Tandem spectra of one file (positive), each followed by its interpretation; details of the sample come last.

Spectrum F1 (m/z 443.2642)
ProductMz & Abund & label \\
55.0548 & 22 & C4H7+ \\
83.0857 & 22 & C6H11+ \\
97.1013 & 82 & C7H13+ \\
107.0856 & 33 & C8H11+ \\
125.0962 & 100 & C8H13O+ \\
135.0807 & 21 & C9H11O+ \\
189.1124 & 31 & C9H17O4+ \\
217.1439 & 22 & C11H21O4+ \\
227.1279 & 21 & C12H19O4+ \\
443.2664 & 20 & C23H39O8+ precursor \\
What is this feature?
Tentative composition C23H39O8+. RT 4.7 min.

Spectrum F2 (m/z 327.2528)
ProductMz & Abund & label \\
69.0703 & 56 & C5H9+ \\
81.0701 & 64 & C6H9+ \\
83.0857 & 44 & C6H11+ \\
95.0856 & 79 & C7H11+ \\
97.1015 & 41 & C7H13+ \\
109.1012 & 53 & C8H13+ \\
128.0705 & 100 &  \\
226.2165 & 75 &  \\
271.2270 & 33 & C16H31O3+ \\
327.2553 & 53 & C19H35O4+ precursor \\
Annotation?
Tentative composition C19H35O4+. A better scan would help confirm this. RT 4.9 min.

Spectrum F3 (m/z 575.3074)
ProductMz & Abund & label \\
83.0857 & 27 & C6H11+ \\
97.1012 & 25 & C7H13+ \\
125.0961 & 43 & C8H13O+ \\
143.0704 & 19 & C7H11O3+ \\
153.0911 & 14 & C9H13O2+ \\
175.0962 & 16 & C8H15O4+ \\
189.1122 & 31 & C9H17O4+ \\
213.1122 & 34 & C11H17O4+ \\
227.1281 & 100 & C12H19O4+ \\
387.2019 & 20 & C19H31O8+ \\
What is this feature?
Tentative composition C28H47O12+. RT 4.5 min.

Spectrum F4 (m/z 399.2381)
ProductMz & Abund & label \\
67.0546 & 58 & C5H7+ \\
81.0702 & 29 & C6H9+ \\
83.0857 & 22 & C6H11+ \\
97.1012 & 58 & C7H13+ \\
109.1013 & 100 & C8H13+ \\
125.0964 & 77 & C8H13O+ \\
171.1020 & 22 & C9H15O3+ \\
189.1121 & 40 & C9H17O4+ \\
227.1284 & 34 & C12H19O4+ \\
399.2361 & 33 & C21H35O7+ precursor \\
What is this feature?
C21H35O7+; most likely C21H34O7 as [M+H]+. No structure assigned. RT 4.4 min.

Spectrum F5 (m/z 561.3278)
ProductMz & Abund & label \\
55.0548 & 33 & C4H7+ \\
83.0858 & 87 & C6H11+ \\
97.1013 & 84 & C7H13+ \\
111.0806 & 36 & C7H11O+ \\
125.0963 & 100 & C8H13O+ \\
175.0967 & 45 & C8H15O4+ \\
189.1123 & 74 & C9H17O4+ \\
213.1122 & 49 & C11H17O4+ \\
227.1280 & 84 & C12H19O4+ \\
373.2220 & 32 & C19H33O7+ \\
What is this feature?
Tentative composition C28H49O11+. RT 4.5 min.

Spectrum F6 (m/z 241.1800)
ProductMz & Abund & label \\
67.0546 & 54 & C5H7+ \\
71.0858 & 100 & C5H11+ \\
81.0702 & 79 & C6H9+ \\
93.0699 & 61 & C7H9+ \\
95.0857 & 46 & C7H11+ \\
99.0805 & 89 & C6H11O+ \\
107.0857 & 61 & C8H11+ \\
121.1012 & 41 & C9H13+ \\
149.1327 & 61 & C11H17+ \\
223.1691 & 59 & C14H23O2+ \\
What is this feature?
Tentatively the lipid FA 14:2;O (C14H24O3, [M+H]+). RT 4.6 min.

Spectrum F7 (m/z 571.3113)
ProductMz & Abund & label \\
55.0548 & 40 & C4H7+ \\
83.0858 & 54 & C6H11+ \\
97.1013 & 71 & C7H13+ \\
125.0961 & 100 & C8H13O+ \\
139.0757 & 30 & C8H11O2+ \\
153.0909 & 36 & C9H13O2+ \\
175.0969 & 24 & C8H15O4+ \\
189.1123 & 53 & C9H17O4+ \\
213.1115 & 34 & C11H17O4+ \\
227.1278 & 67 & C12H19O4+ \\
Identity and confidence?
C29H47O11+; most likely C29H46O11 as [M+H]+. No structure assigned. RT 4.6 min.

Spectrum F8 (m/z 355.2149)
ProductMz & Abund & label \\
57.0704 & 18 & C4H9+ \\
71.0859 & 14 & C5H11+ \\
85.1014 & 8 & C6H13+ \\
89.0598 & 47 & C4H9O2+ \\
107.0704 & 100 & C4H11O3+ \\
Which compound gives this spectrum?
[M+H]+ of C16H34O6S; probably 2-(2-dodecoxyethoxy)ethyl hydrogen sulfate, CCCCCCCCCCCCOCCOCCOS(=O)(=O)O or a near isomer. RT 5.0 min.
Ranked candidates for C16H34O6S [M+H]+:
2-(2-dodecoxyethoxy)ethyl hydrogen sulfate, CCCCCCCCCCCCOCCOCCOS(=O)(=O)O (72%)
other (28%)

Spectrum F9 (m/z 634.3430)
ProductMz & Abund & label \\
97.1013 & 21 & C7H13+ \\
111.0805 & 12 & C7H11O+ \\
125.0965 & 32 & C8H13O+ \\
139.0755 & 55 & C8H11O2+ \\
167.0702 & 30 & C9H11O3+ \\
189.1125 & 21 & C9H17O4+ \\
227.1281 & 100 & C12H19O4+ \\
245.1387 & 13 & C12H21O5+ \\
411.2006 & 32 & C21H31O8+ \\
415.2326 & 22 & C21H35O8+ \\
Which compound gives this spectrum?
Tentative composition C30H52NO13+. RT 4.4 min.

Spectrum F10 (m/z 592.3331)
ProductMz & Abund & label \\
83.0858 & 20 & C6H11+ \\
97.1013 & 23 & C7H13+ \\
125.0962 & 37 & C8H13O+ \\
143.0707 & 15 & C7H11O3+ \\
171.1019 & 13 & C9H15O3+ \\
189.1122 & 27 & C9H17O4+ \\
199.0966 & 13 & C10H15O4+ \\
213.1124 & 39 & C11H17O4+ \\
227.1281 & 100 & C12H19O4+ \\
387.2013 & 21 & C19H31O8+ \\
What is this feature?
Tentative composition C28H50NO12+. RT 4.4 min.

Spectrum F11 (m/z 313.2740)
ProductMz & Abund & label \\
57.0704 & 40 & C4H9+ \\
71.0859 & 35 & C5H11+ \\
81.0701 & 17 & C6H9+ \\
83.0858 & 15 & C6H11+ \\
85.1013 & 21 & C6H13+ \\
95.0857 & 28 & C7H11+ \\
109.1014 & 29 & C8H13+ \\
268.2637 & 100 &  \\
277.2157 & 17 &  \\
313.2739 & 53 & C19H37O3+ precursor \\
What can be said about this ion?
The ion is C19H37O3+. RT 5.1 min.

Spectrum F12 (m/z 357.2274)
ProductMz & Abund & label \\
55.0548 & 23 & C4H7+ \\
57.0704 & 97 & C4H9+ \\
69.0703 & 14 & C5H9+ \\
83.0857 & 100 & C6H11+ \\
109.1011 & 16 & C8H13+ \\
111.0806 & 48 & C7H11O+ \\
127.1118 & 42 & C8H15O+ \\
157.0862 & 27 & C8H13O3+ \\
175.0967 & 59 & C8H15O4+ \\
357.2275 & 53 & C19H33O6+ precursor \\
Which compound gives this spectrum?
Tentative composition C19H33O6+. RT 4.8 min.

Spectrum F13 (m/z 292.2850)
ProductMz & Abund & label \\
57.0704 & 46 & C4H9+ \\
71.0859 & 38 & C5H11+ \\
85.1013 & 25 & C6H13+ \\
89.0598 & 100 &  \\
91.8917 & 4 &  \\
107.0704 & 96 & C4H11O3+ \\
275.2583 & 17 & C16H35O3+ \\
Annotation?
Tentatively 2-(2-dodecoxyethoxy)ethanol, CCCCCCCCCCCCOCCOCCO or a related isomer (C16H34O3, [M+NH4]+). RT 5.0 min.
Ranked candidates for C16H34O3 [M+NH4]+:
2-(2-dodecoxyethoxy)ethanol, CCCCCCCCCCCCOCCOCCO (57%)
other (43%)

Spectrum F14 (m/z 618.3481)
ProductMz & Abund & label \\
81.0701 & 17 & C6H9+ \\
95.0856 & 17 & C7H11+ \\
97.1013 & 30 & C7H13+ \\
123.0805 & 47 & C8H11O+ \\
125.0962 & 47 & C8H13O+ \\
153.0912 & 18 & C9H13O2+ \\
189.1121 & 32 & C9H17O4+ \\
227.1280 & 100 & C12H19O4+ \\
397.2222 & 21 & C21H33O7+ \\
413.2171 & 41 & C21H33O8+ \\
Annotation?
Tentative composition C30H52NO12+. This ion alone may not settle the call. RT 4.6 min.

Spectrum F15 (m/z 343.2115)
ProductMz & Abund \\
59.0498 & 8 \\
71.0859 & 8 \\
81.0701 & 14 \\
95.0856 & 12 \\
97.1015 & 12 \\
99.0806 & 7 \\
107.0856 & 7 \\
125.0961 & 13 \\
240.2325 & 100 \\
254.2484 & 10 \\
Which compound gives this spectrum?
Tentative composition C18H31O6+. This ion alone may not settle the call. Some main peaks are unassigned, so the spectrum may be mixed. RT 4.4 min.

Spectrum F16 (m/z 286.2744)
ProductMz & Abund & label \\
67.0548 & 8 & C5H7+ \\
81.0702 & 11 & C6H9+ \\
83.1191 & 6 &  \\
95.0859 & 11 & C7H11+ \\
107.0856 & 6 & C8H11+ \\
167.1230 & 6 &  \\
238.2535 & 10 & C16H32N+ \\
250.2516 & 8 &  \\
261.1375 & 5 &  \\
268.2637 & 100 & C17H34NO+ \\
Annotation?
C17H36NO2+; most likely C17H35NO2 as [M+H]+. No structure assigned. RT 4.8 min.

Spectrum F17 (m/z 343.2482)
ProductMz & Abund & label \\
57.0704 & 100 & C4H9+ \\
67.0548 & 25 & C5H7+ \\
81.0702 & 27 & C6H9+ \\
97.1013 & 48 & C7H13+ \\
107.0859 & 27 & C8H11+ \\
109.1014 & 26 & C8H13+ \\
125.0963 & 64 & C8H13O+ \\
127.1117 & 50 & C8H15O+ \\
240.2330 & 33 &  \\
343.2486 & 31 & C19H35O5+ precursor \\
Which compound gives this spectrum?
Tentative composition C19H35O5+. RT 4.8 min.

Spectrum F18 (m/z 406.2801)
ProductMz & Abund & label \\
57.0704 & 24 & C4H9+ \\
97.1012 & 19 & C7H13+ \\
125.0963 & 31 & C8H13O+ \\
127.1119 & 15 & C8H15O+ \\
171.1015 & 13 & C9H15O3+ \\
189.1124 & 29 & C9H17O4+ \\
201.1487 & 100 & C11H21O3+ \\
227.1280 & 53 &  \\
245.1387 & 68 & C12H21O5+ \\
371.2433 & 30 & C20H35O6+ \\
What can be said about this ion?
Tentative composition C20H40NO7+. RT 4.9 min.

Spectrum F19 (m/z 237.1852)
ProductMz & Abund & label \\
81.0702 & 12 & C6H9+ \\
93.0702 & 13 & C7H9+ \\
95.0857 & 10 & C7H11+ \\
107.0857 & 11 & C8H11+ \\
109.0650 & 14 & C7H9O+ \\
121.1015 & 14 & C9H13+ \\
123.0806 & 100 & C8H11O+ \\
137.0959 & 9 & C9H13O+ \\
177.1651 & 9 &  \\
237.1844 & 12 & C15H25O2+ precursor \\
What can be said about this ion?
C15H25O2+; most likely C15H24O2 as [M+H]+. No structure assigned. RT 4.7 min.

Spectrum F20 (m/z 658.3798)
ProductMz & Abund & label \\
97.1013 & 13 & C7H13+ \\
125.0962 & 26 & C8H13O+ \\
135.1169 & 10 & C10H15+ \\
163.1120 & 26 & C11H15O+ \\
171.1021 & 10 & C9H15O3+ \\
189.1131 & 20 & C9H17O4+ \\
227.1279 & 100 & C12H19O4+ \\
397.2240 & 20 &  \\
415.2327 & 11 & C21H35O8+ \\
453.2469 & 16 &  \\
Annotation?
C33H56NO12+; most likely C33H52O12 as [M+NH4]+. No structure assigned. RT 5.0 min.

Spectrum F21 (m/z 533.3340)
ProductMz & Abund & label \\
55.0548 & 41 & C4H7+ \\
83.0858 & 80 & C6H11+ \\
97.1013 & 65 & C7H13+ \\
111.0805 & 45 & C7H11O+ \\
125.0962 & 100 & C8H13O+ \\
175.0964 & 38 & C8H15O4+ \\
189.1122 & 49 & C9H17O4+ \\
217.1434 & 42 & C11H21O4+ \\
373.2224 & 43 & C19H33O7+ \\
387.2391 & 34 & C20H35O7+ \\
Annotation?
Tentative composition C27H49O10+. RT 4.4 min.

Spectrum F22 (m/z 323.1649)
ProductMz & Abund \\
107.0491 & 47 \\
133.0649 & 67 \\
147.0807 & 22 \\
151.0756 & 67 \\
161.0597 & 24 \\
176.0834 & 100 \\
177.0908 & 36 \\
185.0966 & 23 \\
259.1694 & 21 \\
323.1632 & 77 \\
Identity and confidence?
Ranked ion formulas (unconfirmed): C21H23O3+ (100% of fragment height). If C21H23O3+: fragments: 185.0966 C13H13O+, 177.0908 C11H13O2+, 161.0597 C10H9O2+, 151.0756 C9H11O2+, 147.0807 C10H11O+, 133.0649 C9H9O+, 107.0491 C7H7O+. RT 4.8 min.

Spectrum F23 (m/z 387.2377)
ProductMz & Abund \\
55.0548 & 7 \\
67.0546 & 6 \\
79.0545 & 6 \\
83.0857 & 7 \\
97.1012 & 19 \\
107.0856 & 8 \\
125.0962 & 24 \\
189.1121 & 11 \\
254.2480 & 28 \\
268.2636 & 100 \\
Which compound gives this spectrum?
Tentative composition C20H35O7+. A better scan would help confirm this. Some main peaks are unassigned, so the spectrum may be mixed. RT 4.7 min.

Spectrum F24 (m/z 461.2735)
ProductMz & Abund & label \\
107.0857 & 13 & C8H11+ \\
119.0856 & 100 & C9H11+ \\
120.0891 & 37 &  \\
125.0966 & 10 & C8H13O+ \\
133.0863 & 10 & C6H13O3+ \\
135.0803 & 24 & C9H11O+ \\
136.0837 & 13 &  \\
189.1129 & 9 & C9H17O4+ \\
230.2480 & 21 &  \\
231.2514 & 30 &  \\
Best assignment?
C23H41O9+; most likely C23H40O9 as [M+H]+. No structure assigned. A better scan would help confirm this. RT 4.7 min.

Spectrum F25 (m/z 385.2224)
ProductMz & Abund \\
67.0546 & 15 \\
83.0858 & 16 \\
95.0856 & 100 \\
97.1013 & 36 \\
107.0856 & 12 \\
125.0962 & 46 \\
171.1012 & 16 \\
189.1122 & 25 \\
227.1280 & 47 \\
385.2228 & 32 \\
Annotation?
Ranked ion formulas (unconfirmed): C20H33O7+ (87% of fragment height). If C20H33O7+: main product ions: 227.1280 C12H19O4+, 189.1122 C9H17O4+, 171.1012 C9H15O3+, 125.0962 C8H13O+, 107.0856 C8H11+, 97.1013 C7H13+, 95.0856 C7H11+, 83.0858 C6H11+, 67.0546 C5H7+. RT 4.8 min.

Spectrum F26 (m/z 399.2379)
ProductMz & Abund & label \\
67.0546 & 71 & C5H7+ \\
83.0857 & 34 & C6H11+ \\
97.1013 & 71 & C7H13+ \\
107.0858 & 21 & C8H11+ \\
109.1013 & 100 & C8H13+ \\
125.0962 & 89 & C8H13O+ \\
173.1176 & 21 & C9H17O3+ \\
189.1123 & 47 & C9H17O4+ \\
227.1281 & 78 & C12H19O4+ \\
399.2385 & 50 & C21H35O7+ precursor \\
Annotation?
C21H35O7+; most likely C21H34O7 as [M+H]+. No structure assigned. RT 5.0 min.

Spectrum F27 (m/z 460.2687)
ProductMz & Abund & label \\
58.0656 & 5 & C3H8N+ \\
69.0341 & 4 & C4H5O+ \\
107.0859 & 4 &  \\
119.0856 & 100 & C9H11+ \\
135.0805 & 22 & C9H11O+ \\
230.2480 & 40 & C14H32NO+ \\
231.2514 & 9 &  \\
Best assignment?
Tentative composition C26H38NO6+. A better scan would help confirm this. RT 4.7 min.

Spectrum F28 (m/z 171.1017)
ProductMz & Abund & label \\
55.0548 & 33 & C4H7+ \\
69.0703 & 13 & C5H9+ \\
83.0859 & 23 & C6H11+ \\
97.1014 & 28 & C7H13+ \\
100.1122 & 100 &  \\
107.0856 & 26 & C8H11+ \\
111.0807 & 14 & C7H11O+ \\
113.1074 & 18 &  \\
125.0963 & 26 & C8H13O+ \\
142.1466 & 53 &  \\
Annotation?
C9H15O3+; most likely C9H14O3 as [M+H]+. No structure assigned. RT 4.4 min.

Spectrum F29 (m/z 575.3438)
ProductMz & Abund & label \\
55.0548 & 22 & C4H7+ \\
97.1013 & 75 & C7H13+ \\
107.0856 & 23 & C8H11+ \\
125.0962 & 100 & C8H13O+ \\
171.1016 & 25 & C9H15O3+ \\
189.1122 & 67 & C9H17O4+ \\
227.1279 & 69 & C12H19O4+ \\
245.1387 & 19 & C12H21O5+ \\
369.2276 & 25 & C20H33O6+ \\
387.2379 & 29 & C20H35O7+ \\
What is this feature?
Tentative composition C29H51O11+. RT 4.7 min.

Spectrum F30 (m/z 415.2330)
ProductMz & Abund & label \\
55.0548 & 8 & C4H7+ \\
83.0857 & 10 & C6H11+ \\
97.1013 & 39 & C7H13+ \\
107.0857 & 12 & C8H11+ \\
119.0856 & 100 & C9H11+ \\
125.0961 & 45 & C8H13O+ \\
135.0804 & 7 & C9H11O+ \\
189.1124 & 21 & C9H17O4+ \\
227.1278 & 22 & C12H19O4+ \\
415.2345 & 16 & C21H35O8+ precursor \\
What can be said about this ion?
The ion is C21H35O8+. A better scan would help confirm this. RT 4.7 min.

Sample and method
Source: Homo sapiens
MS platform: Q Exactive
Run details: material: skin swab
Project: Pharm vs Control Skin study
Repository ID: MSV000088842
